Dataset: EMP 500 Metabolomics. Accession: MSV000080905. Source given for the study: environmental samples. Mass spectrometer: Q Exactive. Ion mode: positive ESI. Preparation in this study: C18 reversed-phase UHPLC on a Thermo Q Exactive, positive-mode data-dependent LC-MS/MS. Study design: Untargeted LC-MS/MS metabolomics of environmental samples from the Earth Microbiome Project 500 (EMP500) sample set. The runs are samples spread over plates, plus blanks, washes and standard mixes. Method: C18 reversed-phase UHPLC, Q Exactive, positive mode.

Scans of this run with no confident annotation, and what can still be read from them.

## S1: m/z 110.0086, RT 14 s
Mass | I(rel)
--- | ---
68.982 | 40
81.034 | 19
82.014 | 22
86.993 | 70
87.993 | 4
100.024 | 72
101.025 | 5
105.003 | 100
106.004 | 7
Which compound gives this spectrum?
Reads as magnesium adduct ion (MgC3H4NO2+). Estimated probability 0.96.

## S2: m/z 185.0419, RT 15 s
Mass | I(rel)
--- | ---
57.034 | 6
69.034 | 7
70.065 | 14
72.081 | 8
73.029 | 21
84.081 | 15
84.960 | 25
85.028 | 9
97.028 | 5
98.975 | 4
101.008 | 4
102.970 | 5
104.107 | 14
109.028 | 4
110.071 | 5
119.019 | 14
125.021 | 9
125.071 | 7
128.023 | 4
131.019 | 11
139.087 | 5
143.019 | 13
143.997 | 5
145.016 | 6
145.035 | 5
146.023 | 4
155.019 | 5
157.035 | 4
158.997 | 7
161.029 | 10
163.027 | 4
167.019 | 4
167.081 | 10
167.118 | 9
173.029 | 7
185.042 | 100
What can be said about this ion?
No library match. No formula scored well. Neutral losses: C2H4O2 to 125.021. Low-mass fragments fit 85.028 C4H5O2+, 73.029 C3H5O2+, 69.034 C4H5O+, 57.034 C3H5O+.

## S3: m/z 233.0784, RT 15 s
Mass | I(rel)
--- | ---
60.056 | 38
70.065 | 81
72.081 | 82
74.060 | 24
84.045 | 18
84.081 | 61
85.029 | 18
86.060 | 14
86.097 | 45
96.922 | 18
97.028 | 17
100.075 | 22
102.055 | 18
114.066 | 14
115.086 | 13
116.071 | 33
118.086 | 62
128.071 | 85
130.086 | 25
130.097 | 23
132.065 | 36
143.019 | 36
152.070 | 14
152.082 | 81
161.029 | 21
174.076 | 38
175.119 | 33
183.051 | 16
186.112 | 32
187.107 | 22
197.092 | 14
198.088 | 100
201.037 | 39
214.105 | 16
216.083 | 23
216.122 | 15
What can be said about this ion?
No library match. No formula scored well. Low-mass fragments fit 152.082 C7H10N3O+, 132.065 C5H10NO3+, 130.097 C5H12N3O+, 128.071 C6H10NO2+, 118.086 C5H12NO2+, 116.071 C5H10NO2+, 115.086 C5H11N2O+, 114.066 C4H8N3O+, 102.055 C4H8NO2+, 100.075 C5H10NO+, 97.028 C5H5O2+, 86.097 C5H12N+, 86.060 C4H8NO+, 85.029 C4H5O2+, 84.081 C5H10N+, 84.045 C4H6NO+, 74.060 C3H8NO+, 72.081 C4H10N+, 70.065 C4H8N+. Often a marker: 86.097 (leucine or isoleucine immonium), 84.081 (lysine or pipecolate immonium), 84.045 (glutamate or glutamine fragment); isomers are possible.

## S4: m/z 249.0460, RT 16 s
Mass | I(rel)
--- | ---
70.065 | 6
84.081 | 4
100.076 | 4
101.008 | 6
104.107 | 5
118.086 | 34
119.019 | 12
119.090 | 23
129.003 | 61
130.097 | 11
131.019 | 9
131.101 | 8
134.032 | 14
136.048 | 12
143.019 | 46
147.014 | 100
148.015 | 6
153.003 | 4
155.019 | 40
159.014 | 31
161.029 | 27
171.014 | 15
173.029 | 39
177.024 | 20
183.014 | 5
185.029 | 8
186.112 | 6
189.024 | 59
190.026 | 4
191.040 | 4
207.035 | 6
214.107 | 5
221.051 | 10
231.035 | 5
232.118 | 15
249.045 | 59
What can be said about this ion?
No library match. No formula scored well. Neutral losses: CO to 221.051, C2H4O2 to 189.024.

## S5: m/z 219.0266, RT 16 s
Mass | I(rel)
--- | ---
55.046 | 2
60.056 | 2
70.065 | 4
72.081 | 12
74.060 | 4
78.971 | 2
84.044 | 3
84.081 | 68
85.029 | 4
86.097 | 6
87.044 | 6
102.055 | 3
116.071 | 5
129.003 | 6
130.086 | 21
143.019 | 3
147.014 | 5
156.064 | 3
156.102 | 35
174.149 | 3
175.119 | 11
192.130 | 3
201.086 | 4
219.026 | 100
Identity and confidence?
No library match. No formula scored well. Low-mass fragments fit 85.029 C4H5O2+, 74.060 C3H8NO+, 70.065 C4H8N+.

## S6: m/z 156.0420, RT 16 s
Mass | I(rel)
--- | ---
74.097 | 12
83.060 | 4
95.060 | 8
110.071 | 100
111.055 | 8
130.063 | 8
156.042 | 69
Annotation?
Tentative composition C3H11NO4P+. A better scan would help confirm this. Much of the strong signal is not assigned to this ion.

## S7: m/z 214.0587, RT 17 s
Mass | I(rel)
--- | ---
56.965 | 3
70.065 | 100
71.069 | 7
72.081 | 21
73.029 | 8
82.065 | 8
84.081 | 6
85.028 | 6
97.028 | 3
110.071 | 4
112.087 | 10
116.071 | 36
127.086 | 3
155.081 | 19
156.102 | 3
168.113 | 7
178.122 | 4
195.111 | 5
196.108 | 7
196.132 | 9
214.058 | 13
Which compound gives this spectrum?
[M+K]+ of C6H13N3O3, probably Citrulline, NC(=O)NCCCC(N)C(=O)O. Likely class: Carboxylic acids and derivatives. This ion alone may not settle the call. Estimated probability 0.78.
Annotated peaks: 70.065: C4H8N+ (loss of C2H5KN2O3); 72.081: C4H10N+ (loss of C2H3KN2O3); 73.029: C3H5O2+ (loss of C3H8KN3O); 82.065: C5H8N+ (loss of CH5KN2O3); 84.081: C5H10N+ (loss of CH3KN2O3); 85.028: C4H5O2+ (loss of C2H8KN3O); 110.071: C5H8N3+ (loss of CH5KO3); 112.087: C5H10N3+ (loss of CH3KO3); 116.071: C5H10NO2+ (*CCCC(N)C(=O)O); 214.058: C6H13KN3O3+ (precursor)

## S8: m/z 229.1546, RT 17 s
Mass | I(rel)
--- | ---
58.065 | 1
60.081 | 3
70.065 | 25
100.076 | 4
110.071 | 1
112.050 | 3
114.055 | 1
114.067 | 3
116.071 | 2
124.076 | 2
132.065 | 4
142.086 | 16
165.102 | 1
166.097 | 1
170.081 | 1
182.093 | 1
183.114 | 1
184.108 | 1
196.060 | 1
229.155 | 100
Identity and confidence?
[M]+ of C11H21N2O3; best candidate, uncertain: Tmap, CC(C(=O)N1CCCC1C(=O)[O-])[N+](C)(C)C. Likely class: Carboxylic acids and derivatives. Estimated probability 0.68.
Annotated peaks: 58.065: C3H8N+ (loss of C8H13NO3); 60.081: C3H10N+ (loss of C8H11NO3); 70.065: C4H8N+ (loss of C7H13NO3); 100.076: C5H10NO+ (loss of C6H11NO2); 114.055: C5H8NO2+ (loss of C6H13NO); 116.071: C5H10NO2+ (loss of C6H11NO); 124.076: C7H10NO+ (loss of C4H11NO2); 132.065: C5H10NO3+ (loss of C6H11N); 142.086: C7H12NO2+ (loss of C4H9NO); 170.081: C8H12NO3+ (loss of C3H9N); 229.155: C11H21N2O3+ (precursor)
Structure candidates for C11H20N2O3 [M]+, most likely first: Tmap, CC(C(=O)N1CCCC1C(=O)[O-])[N+](C)(C)C, p=0.68; not listed, p=0.32

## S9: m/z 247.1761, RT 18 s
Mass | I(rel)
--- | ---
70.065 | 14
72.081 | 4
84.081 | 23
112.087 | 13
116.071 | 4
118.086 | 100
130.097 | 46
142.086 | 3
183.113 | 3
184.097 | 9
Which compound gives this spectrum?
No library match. Candidate ion formulas, none certain: C10H23N4O3+ 0.26. Low-mass fragments fit 130.097 C5H12N3O+, 118.086 C5H12NO2+, 112.087 C5H10N3+, 84.081 C5H10N+, 70.065 C4H8N+. Often a marker: 84.081 (lysine or pipecolate immonium); isomers are possible.

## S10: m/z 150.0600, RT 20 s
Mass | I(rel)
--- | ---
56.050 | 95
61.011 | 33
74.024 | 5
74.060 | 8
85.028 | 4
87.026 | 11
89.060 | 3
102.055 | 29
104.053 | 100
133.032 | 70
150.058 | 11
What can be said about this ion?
Likely formula C5H11NO2S ([M+H]+, ion C5H12NO2S+). Likely class: Carboxylic acids and derivatives. Estimated probability 0.86.
Annotated peaks: 56.050: C3H6N+ (loss of C2H6O2S); 61.011: C2H5S+ (loss of C3H7NO2); 74.024: C2H4NO2+ (loss of C3H8S); 74.060: C3H8NO+ (loss of C2H4OS); 87.026: C4H7S+ (loss of CH5NO2); 102.055: C4H8NO2+ (loss of CH4S); 104.053: C4H10NS+ (loss of CH2O2); 133.032: C5H9O2S+ (loss of NH3); 150.058: C5H12NO2S+ (precursor)
Structure candidates for C5H11NO2S [M+H]+, most likely first: Methionine, CSCCC(N)C(=O)O, p=0.15; not listed, p=0.85

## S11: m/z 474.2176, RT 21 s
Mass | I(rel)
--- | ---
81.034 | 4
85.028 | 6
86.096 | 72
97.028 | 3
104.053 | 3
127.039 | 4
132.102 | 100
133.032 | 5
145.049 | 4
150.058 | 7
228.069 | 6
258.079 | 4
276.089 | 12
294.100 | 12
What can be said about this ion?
Tentative composition C18H36NO13+. This ion alone may not settle the call. Estimated probability 0.55.
Annotated peaks: 81.034: C5H5O+; 85.028: C4H5O2+; 86.096: C5H12N+; 127.039: C6H7O3+; 132.102: C6H14NO2+

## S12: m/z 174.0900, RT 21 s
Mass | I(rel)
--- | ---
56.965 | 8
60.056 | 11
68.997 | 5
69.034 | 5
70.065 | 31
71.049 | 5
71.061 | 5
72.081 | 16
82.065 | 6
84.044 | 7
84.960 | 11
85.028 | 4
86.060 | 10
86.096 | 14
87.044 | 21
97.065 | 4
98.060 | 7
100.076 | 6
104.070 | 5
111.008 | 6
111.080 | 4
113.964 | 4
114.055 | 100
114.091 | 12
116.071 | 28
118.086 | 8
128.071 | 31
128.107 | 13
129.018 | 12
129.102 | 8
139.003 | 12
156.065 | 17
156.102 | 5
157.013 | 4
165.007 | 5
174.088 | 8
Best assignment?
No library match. No formula scored well. Low-mass fragments fit 100.076 C5H10NO+, 98.060 C5H8NO+, 86.096 C5H12N+, 86.060 C4H8NO+, 84.044 C4H6NO+, 82.065 C5H8N+, 72.081 C4H10N+, 70.065 C4H8N+, 69.034 C4H5O+. Often a marker: 70.065 (proline immonium); isomers are possible.

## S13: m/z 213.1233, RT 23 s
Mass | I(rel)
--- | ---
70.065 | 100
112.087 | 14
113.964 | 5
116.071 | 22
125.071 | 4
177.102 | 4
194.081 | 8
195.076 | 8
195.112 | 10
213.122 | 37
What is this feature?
[M+H]+ of C10H16N2O3; probably Pro-Pro, O=C(O)C1CCCN1C(=O)C1CCCN1 or a near isomer. Estimated probability 0.71.
Annotated peaks: 70.065: C4H8N+ (loss of C6H9NO3); 116.071: C5H10NO2+ (loss of C5H7NO); 125.071: C6H9N2O+ (loss of C4H8O2); 177.102: C10H13N2O+ (loss of 2 H2O); 195.112: C10H15N2O2+ (loss of H2O); 213.122: C10H17N2O3+ (precursor)
Structure candidates for C10H16N2O3 [M+H]+, most likely first: Pro-Pro, O=C(O)C1CCCN1C(=O)C1CCCN1, p=0.71; not listed, p=0.29

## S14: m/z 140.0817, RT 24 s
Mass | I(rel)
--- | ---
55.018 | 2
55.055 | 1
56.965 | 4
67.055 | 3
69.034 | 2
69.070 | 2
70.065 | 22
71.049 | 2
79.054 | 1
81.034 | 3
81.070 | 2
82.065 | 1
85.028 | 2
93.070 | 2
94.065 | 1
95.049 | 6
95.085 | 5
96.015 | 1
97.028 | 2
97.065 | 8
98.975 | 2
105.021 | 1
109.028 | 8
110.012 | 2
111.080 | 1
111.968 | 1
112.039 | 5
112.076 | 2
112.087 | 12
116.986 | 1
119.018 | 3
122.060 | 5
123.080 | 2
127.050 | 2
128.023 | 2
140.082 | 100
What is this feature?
Likely formula C6H9N3O ([M+H]+, ion C6H10N3O+).

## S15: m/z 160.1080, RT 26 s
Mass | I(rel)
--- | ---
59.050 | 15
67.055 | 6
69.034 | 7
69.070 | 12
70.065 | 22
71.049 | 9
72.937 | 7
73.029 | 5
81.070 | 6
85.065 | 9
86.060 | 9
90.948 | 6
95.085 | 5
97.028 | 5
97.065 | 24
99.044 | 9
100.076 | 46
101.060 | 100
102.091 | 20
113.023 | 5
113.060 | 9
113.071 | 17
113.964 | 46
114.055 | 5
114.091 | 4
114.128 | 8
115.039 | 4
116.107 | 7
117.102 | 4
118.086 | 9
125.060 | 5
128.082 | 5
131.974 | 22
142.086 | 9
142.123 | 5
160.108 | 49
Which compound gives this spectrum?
Likely formula C6H13N3O2 ([M+H]+, ion C6H14N3O2+). A better scan would help confirm this. Estimated probability 0.84.
Annotated peaks: 59.050: C3H7O+ (loss of C3H7N3O); 67.055: C5H7+ (loss of CH7N3O2); 69.034: C4H5O+ (loss of C2H9N3O); 69.070: C5H9+ (loss of CH5N3O2); 70.065: C4H8N+ (loss of C2H6N2O2); 71.049: C4H7O+ (loss of C2H7N3O); 73.029: C3H5O2+ (loss of C3H9N3); 85.065: C5H9O+ (loss of CH5N3O); 86.060: C4H8NO+ (loss of C2H6N2O); 99.044: C5H7O2+ (loss of CH7N3); 100.076: C5H10NO+ (loss of CH4N2O); 101.060: C5H9O2+ (loss of CH5N3); 102.091: C5H12NO+ (loss of CH2N2O); 113.071: C5H9N2O+ (loss of CH5NO); 114.055: C5H8NO2+ (loss of CH6N2); 117.102: C5H13N2O+ (loss of HNCO); 118.086: C5H12NO2+ (loss of CH2N2); 128.082: C5H10N3O+ (loss of CH4O); 160.108: C6H14N3O2+ (precursor)
Structure candidates for C6H13N3O2 [M+H]+, most likely first: Guanidinobutyric acid methyl ester, COC(=O)CCCNC(=N)N, p=0.07; delta-guanidinovaleric acid, N=C(N)NCCCCC(=O)O, p=0.06; not listed, p=0.87

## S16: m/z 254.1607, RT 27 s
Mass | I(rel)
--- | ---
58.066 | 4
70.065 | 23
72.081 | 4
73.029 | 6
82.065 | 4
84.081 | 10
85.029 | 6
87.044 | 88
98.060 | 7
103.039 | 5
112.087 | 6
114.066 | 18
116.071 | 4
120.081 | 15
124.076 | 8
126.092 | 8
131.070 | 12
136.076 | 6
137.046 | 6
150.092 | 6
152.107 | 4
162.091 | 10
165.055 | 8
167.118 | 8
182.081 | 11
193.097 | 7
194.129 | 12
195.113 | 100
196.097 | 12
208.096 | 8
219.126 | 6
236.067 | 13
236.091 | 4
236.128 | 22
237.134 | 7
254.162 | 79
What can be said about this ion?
Likely formula C11H19N5O2 ([M+H]+, ion C11H20N5O2+). Estimated probability 0.75.
Annotated peaks: 58.066: C3H8N+ (loss of C8H12N4O2); 70.065: C4H8N+ (loss of C7H12N4O2); 72.081: C4H10N+ (loss of C7H10N4O2); 73.029: C3H5O2+ (loss of C8H15N5); 82.065: C5H8N+ (loss of C6H12N4O2); 84.081: C5H10N+ (loss of C6H10N4O2); 85.029: C4H5O2+ (loss of C7H15N5); 87.044: C4H7O2+ (loss of C7H13N5); 98.060: C5H8NO+ (loss of C6H12N4O); 112.087: C5H10N3+ (loss of C6H10N2O2); 114.066: C4H8N3O+ (loss of C7H12N2O); 120.081: C8H10N+ (loss of C3H10N4O2); 124.076: C7H10NO+ (loss of C4H10N4O); 126.092: C7H12NO+ (loss of C4H8N4O); 136.076: C8H10NO+ (loss of C3H10N4O); 137.046: C5H5N4O+ (loss of C6H15NO); 150.092: C9H12NO+ (loss of C2H8N4O); 152.107: C9H14NO+ (loss of C2H6N4O); 167.118: C9H15N2O+ (loss of C2H5N3O); 193.097: C10H13N2O2+ (loss of CH7N3); 194.129: C10H16N3O+ (loss of CH4N2O); 195.113: C10H15N2O2+ (loss of CH5N3); 236.128: C11H16N4O2+•; 254.162: C11H20N5O2+ (precursor)
Structure candidates for C11H19N5O2 [M+H]+, most likely first: Verpacamide A, NC(N)=NCCCC1NC(=O)C2CCCN2C1=O, p=0.38; not listed, p=0.62
